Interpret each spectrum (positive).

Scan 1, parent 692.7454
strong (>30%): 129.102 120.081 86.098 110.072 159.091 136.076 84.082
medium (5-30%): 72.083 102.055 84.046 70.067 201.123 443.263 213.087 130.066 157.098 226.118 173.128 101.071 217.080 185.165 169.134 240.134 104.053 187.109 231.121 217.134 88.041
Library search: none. No formula scored well. Fragments with one fitting formula: 169.134 C9H17N2O+, 129.102 C6H13N2O+, 120.081 C8H10N+, 102.055 C4H8NO2+, 101.071 C4H9N2O+. RT = 4.8 min

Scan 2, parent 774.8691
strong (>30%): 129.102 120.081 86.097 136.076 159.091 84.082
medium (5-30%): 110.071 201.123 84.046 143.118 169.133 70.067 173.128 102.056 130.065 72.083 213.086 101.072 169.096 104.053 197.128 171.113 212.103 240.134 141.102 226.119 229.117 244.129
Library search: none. No formula scored well. Fragments with one fitting formula: 171.113 C8H15N2O2+, 143.118 C7H15N2O+, 136.076 C8H10NO+, 130.065 C9H8N+, 129.102 C6H13N2O+, 120.081 C8H10N+, 110.071 C5H8N3+, 102.056 C4H8NO2+. RT = 4.9 min

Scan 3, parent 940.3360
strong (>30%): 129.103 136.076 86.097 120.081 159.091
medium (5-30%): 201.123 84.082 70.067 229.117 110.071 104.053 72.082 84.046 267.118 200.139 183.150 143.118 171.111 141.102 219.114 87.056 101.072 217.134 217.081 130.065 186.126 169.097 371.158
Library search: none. No formula scored well. Fragments with one fitting formula: 143.118 C7H15N2O+, 141.102 C7H13N2O+, 136.076 C8H10NO+, 129.103 C6H13N2O+, 120.081 C8H10N+, 110.071 C5H8N3+, 101.072 C4H9N2O+. RT = 4.8 min

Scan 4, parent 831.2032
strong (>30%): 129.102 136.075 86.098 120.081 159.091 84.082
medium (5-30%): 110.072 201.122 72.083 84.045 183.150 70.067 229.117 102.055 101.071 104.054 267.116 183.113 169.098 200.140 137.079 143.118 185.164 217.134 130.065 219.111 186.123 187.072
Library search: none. No formula scored well. Fragments with one fitting formula: 169.098 C8H13N2O2+, 143.118 C7H15N2O+, 130.065 C9H8N+, 129.102 C6H13N2O+, 120.081 C8H10N+, 102.055 C4H8NO2+, 101.071 C4H9N2O+. RT = 4.8 min

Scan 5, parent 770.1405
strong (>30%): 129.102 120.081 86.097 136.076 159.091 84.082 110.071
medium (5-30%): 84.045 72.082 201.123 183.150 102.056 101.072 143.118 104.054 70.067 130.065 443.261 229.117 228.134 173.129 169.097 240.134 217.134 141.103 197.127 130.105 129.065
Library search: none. No formula scored well. Fragments with one fitting formula: 173.129 C8H17N2O2+, 143.118 C7H15N2O+, 141.103 C7H13N2O+, 136.076 C8H10NO+, 130.065 C9H8N+, 129.102 C6H13N2O+, 120.081 C8H10N+, 110.071 C5H8N3+, 102.056 C4H8NO2+. RT = 4.9 min

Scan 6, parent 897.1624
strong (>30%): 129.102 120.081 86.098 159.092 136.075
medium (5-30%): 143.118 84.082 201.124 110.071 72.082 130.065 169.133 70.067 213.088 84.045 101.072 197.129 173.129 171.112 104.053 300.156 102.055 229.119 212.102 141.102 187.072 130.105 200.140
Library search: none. No formula scored well. Fragments with one fitting formula: 173.129 C8H17N2O2+, 159.092 C10H11N2+, 143.118 C7H15N2O+, 141.102 C7H13N2O+, 136.075 C8H10NO+, 130.065 C9H8N+, 129.102 C6H13N2O+, 120.081 C8H10N+, 110.071 C5H8N3+, 102.055 C4H8NO2+, 101.072 C4H9N2O+. RT = 4.9 min

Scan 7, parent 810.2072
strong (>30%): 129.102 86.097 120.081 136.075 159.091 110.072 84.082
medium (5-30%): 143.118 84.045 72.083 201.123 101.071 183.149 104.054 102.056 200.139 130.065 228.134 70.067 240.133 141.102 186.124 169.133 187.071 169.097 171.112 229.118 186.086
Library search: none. No formula scored well. Fragments with one fitting formula: 169.133 C9H17N2O+, 169.097 C8H13N2O2+, 143.118 C7H15N2O+, 141.102 C7H13N2O+, 136.075 C8H10NO+, 130.065 C9H8N+, 129.102 C6H13N2O+, 120.081 C8H10N+, 110.072 C5H8N3+, 102.056 C4H8NO2+, 101.071 C4H9N2O+. RT = 4.9 min

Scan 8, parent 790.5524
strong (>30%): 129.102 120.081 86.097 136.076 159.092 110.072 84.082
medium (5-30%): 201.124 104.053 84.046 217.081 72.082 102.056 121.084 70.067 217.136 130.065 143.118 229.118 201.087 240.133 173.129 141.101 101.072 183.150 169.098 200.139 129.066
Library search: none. No formula scored well. Fragments with one fitting formula: 173.129 C8H17N2O2+, 159.092 C10H11N2+, 143.118 C7H15N2O+, 136.076 C8H10NO+, 130.065 C9H8N+, 129.102 C6H13N2O+, 129.066 C5H9N2O2+, 120.081 C8H10N+. RT = 4.9 min

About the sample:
Organism: Rattus sp.
Acquired on: maXis
Preparation in this study: C18 reversed-phase UHPLC with Bruker maXis Impact, positive polarity LC-MS/MS.
Extract: dilution 1X
Material: pelvic floor muscle
Title: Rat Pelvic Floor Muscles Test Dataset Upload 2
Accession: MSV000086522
